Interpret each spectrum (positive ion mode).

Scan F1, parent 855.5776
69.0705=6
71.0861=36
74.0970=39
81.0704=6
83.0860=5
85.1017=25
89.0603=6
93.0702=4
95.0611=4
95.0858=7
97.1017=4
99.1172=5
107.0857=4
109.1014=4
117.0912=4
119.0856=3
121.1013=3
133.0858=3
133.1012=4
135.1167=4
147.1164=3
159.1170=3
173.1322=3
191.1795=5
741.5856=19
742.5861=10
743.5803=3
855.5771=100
Fragments with one fitting formula: 99.1172 C7H15+, 95.0858 C7H11+, 89.0603 C4H9O2+, 85.1017 C6H13+, 83.0860 C6H11+. RT = 807 s

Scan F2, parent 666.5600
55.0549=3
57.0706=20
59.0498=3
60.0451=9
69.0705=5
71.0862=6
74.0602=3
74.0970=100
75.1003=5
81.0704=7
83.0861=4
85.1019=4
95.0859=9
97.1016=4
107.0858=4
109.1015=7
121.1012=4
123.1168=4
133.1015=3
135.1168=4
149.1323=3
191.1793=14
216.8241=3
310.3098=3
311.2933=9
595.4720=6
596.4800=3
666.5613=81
Fragments with one fitting formula: 109.1015 C8H13+, 95.0859 C7H11+, 81.0704 C6H9+. RT = 808 s

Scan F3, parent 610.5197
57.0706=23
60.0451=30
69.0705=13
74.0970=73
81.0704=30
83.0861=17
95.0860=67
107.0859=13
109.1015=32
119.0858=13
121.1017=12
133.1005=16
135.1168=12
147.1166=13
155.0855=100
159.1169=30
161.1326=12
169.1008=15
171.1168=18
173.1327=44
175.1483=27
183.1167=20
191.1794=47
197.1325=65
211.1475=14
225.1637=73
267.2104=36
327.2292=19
Fragments with one fitting formula: 155.0855 C12H11+, 109.1015 C8H13+, 95.0860 C7H11+, 83.0861 C6H11+, 81.0704 C6H9+. RT = 808 s

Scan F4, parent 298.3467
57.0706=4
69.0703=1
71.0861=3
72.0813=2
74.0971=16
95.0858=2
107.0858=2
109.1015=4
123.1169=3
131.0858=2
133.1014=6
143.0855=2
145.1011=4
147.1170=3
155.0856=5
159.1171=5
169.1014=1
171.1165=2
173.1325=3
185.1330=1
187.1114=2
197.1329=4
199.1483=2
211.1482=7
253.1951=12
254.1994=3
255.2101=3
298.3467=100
Fragments: 74.0971 C4H12N+, 57.0706 C4H9+. Ion formula C20H44N+; adduct and structure open. RT = 808 s

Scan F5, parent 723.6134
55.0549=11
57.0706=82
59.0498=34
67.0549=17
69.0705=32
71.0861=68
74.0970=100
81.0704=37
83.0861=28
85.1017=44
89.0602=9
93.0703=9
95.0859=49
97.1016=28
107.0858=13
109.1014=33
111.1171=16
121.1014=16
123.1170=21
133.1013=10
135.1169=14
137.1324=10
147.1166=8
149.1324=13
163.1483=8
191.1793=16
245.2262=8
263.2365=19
Fragments with one fitting formula: 109.1014 C8H13+, 97.1016 C7H13+, 95.0859 C7H11+, 85.1017 C6H13+, 81.0704 C6H9+. RT = 808 s

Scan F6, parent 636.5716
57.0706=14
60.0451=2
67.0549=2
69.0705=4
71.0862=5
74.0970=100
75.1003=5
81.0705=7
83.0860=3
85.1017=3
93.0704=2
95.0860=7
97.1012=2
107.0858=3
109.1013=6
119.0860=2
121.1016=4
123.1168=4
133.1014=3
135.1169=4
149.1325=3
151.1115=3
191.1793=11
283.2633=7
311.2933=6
Fragments with one fitting formula: 109.1013 C8H13+, 95.0860 C7H11+. RT = 809 s

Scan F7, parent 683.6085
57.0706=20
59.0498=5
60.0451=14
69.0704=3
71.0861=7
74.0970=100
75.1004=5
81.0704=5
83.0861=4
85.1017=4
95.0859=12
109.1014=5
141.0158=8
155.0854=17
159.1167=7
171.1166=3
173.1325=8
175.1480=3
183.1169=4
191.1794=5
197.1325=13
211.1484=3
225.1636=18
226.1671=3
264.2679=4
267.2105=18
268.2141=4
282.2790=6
Fragments with one fitting formula: 155.0854 C12H11+, 109.1014 C8H13+, 95.0859 C7H11+. RT = 809 s

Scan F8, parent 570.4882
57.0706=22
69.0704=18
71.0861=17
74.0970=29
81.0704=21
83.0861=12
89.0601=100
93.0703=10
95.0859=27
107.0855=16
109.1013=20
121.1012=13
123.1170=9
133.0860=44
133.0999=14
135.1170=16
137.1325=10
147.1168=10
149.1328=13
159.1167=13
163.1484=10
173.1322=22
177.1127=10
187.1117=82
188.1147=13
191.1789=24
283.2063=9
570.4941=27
Fragments with one fitting formula: 109.1013 C8H13+, 95.0859 C7H11+, 89.0601 C4H9O2+, 81.0704 C6H9+, 69.0704 C5H9+. Possible markers: 89.0601 (polyethylene glycol unit). RT = 810 s

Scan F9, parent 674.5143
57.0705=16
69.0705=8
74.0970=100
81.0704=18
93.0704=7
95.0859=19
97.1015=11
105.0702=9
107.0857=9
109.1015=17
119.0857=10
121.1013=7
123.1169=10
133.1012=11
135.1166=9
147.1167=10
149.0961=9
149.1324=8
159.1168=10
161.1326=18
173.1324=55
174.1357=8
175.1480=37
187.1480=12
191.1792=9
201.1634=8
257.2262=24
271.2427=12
Fragments with one fitting formula: 109.1015 C8H13+, 97.1015 C7H13+, 95.0859 C7H11+, 81.0704 C6H9+, 74.0970 C4H12N+. RT = 810 s

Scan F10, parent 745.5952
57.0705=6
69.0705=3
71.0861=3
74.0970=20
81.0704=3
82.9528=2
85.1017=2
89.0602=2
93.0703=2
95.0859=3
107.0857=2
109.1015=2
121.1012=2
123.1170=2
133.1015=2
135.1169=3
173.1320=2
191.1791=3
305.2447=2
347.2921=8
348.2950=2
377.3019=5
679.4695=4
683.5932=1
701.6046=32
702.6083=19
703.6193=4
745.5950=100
Fragments with one fitting formula: 109.1015 C8H13+, 107.0857 C8H11+, 95.0859 C7H11+, 85.1017 C6H13+, 81.0704 C6H9+. RT = 810 s

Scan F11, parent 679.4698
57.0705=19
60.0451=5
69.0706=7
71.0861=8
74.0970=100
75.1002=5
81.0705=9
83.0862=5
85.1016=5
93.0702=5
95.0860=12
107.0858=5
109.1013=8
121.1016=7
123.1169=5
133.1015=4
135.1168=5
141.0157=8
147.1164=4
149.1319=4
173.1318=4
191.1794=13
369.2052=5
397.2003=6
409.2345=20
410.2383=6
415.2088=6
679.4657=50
Fragments with one fitting formula: 109.1013 C8H13+, 107.0858 C8H11+, 95.0860 C7H11+, 85.1016 C6H13+. RT = 811 s

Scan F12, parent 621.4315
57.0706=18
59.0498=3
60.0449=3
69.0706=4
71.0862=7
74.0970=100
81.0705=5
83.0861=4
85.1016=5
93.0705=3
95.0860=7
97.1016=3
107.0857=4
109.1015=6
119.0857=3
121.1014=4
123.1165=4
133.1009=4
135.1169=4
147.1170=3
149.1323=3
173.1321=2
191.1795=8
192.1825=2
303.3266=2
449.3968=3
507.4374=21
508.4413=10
Fragments with one fitting formula: 109.1015 C8H13+, 95.0860 C7H11+. RT = 812 s

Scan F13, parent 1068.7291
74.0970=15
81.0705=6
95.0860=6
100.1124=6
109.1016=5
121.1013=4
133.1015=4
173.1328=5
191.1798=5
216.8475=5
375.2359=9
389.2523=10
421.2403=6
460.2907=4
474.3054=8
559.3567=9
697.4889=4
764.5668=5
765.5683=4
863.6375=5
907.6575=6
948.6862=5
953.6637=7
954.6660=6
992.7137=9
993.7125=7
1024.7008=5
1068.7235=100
Fragments with one fitting formula: 109.1016 C8H13+, 100.1124 C6H14N+, 95.0860 C7H11+. RT = 812 s

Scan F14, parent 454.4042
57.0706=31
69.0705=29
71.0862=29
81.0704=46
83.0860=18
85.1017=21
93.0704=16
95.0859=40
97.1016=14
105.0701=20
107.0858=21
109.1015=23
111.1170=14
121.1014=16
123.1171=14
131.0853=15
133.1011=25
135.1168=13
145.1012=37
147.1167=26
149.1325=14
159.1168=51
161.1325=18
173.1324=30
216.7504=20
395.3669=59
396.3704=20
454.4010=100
Fragments with one fitting formula: 109.1015 C8H13+, 107.0858 C8H11+, 105.0701 C8H9+, 95.0859 C7H11+, 85.1017 C6H13+. RT = 812 s

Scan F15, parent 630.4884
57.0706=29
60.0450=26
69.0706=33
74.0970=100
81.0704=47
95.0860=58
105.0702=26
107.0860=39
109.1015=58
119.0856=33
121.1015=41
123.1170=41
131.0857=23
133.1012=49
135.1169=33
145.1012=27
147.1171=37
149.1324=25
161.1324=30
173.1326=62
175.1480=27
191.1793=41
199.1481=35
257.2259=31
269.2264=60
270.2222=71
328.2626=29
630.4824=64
Fragments with one fitting formula: 119.0856 C9H11+, 109.1015 C8H13+, 107.0860 C8H11+, 105.0702 C8H9+, 95.0860 C7H11+. RT = 812 s

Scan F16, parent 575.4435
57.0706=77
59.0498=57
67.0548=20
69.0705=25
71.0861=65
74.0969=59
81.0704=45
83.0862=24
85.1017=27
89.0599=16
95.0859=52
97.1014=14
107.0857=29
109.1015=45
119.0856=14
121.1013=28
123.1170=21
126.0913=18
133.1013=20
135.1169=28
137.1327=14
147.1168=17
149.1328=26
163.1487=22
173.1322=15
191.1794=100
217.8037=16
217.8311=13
Fragments with one fitting formula: 109.1015 C8H13+, 107.0857 C8H11+, 95.0859 C7H11+, 81.0704 C6H9+, 74.0969 C4H12N+. RT = 813 s

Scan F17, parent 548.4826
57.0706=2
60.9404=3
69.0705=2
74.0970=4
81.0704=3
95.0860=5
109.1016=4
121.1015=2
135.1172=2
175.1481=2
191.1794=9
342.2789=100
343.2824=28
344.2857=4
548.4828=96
Tentative formulas, best first: C38H62NO+ (score 0.57, explains 63%). The first would be C38H61NO as [M+H]+. Under C38H62NO+: fragment formulas: 342.2789 C23H36NO+, 191.1794 C14H23+, 95.0860 C7H11+, 74.0970 C4H12N+. RT = 814 s

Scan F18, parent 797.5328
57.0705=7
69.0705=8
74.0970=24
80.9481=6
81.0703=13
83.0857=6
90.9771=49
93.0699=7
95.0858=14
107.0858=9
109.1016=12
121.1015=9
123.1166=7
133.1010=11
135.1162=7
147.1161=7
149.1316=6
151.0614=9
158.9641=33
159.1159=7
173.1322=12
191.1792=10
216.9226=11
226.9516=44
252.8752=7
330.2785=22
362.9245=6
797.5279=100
Fragments with one fitting formula: 151.0614 C6H7N4O+, 109.1016 C8H13+, 107.0858 C8H11+, 95.0858 C7H11+, 81.0703 C6H9+. RT = 815 s

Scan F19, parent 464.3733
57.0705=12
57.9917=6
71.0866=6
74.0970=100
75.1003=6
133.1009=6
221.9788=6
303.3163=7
Ion formula probably C28H50NO4+. RT = 833 s

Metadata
Source given for the study: environmental samples
Instrument: Q Exactive HF
Preparation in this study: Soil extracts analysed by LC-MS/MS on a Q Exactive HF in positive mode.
Sample metadata: setting: forest; method: positive mode LC-MS/MS, Q Exactive HF; material: forest soil
Title: Tuebingen Forest Soil Meta-Metabolome
MassIVE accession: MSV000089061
